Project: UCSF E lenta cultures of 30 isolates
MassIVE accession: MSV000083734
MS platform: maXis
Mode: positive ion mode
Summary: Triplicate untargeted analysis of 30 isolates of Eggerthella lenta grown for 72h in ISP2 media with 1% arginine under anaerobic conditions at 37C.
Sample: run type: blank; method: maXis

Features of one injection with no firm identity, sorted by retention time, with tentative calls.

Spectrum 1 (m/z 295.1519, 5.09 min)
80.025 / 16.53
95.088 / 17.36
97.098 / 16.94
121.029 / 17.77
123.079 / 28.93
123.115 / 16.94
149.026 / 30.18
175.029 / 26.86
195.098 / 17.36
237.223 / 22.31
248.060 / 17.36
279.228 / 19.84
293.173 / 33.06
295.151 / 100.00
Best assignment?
Tentative composition C14H24NaO5+. This spectrum alone may not be enough to confirm it. Some main peaks are unassigned, so the spectrum may be mixed.

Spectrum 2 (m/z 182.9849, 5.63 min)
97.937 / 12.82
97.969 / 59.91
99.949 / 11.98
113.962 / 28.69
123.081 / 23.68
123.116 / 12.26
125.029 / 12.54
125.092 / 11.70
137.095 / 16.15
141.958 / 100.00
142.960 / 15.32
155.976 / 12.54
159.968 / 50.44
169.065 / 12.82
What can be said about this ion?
No formula scored well. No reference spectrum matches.

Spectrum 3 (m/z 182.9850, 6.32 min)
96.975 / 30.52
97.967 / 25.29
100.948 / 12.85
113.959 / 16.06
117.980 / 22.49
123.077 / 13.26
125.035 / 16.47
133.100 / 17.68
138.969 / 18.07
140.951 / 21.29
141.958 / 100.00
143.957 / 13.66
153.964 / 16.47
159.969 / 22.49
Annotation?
Reads as inorganic or metal-containing ion. Confidence 0.65.
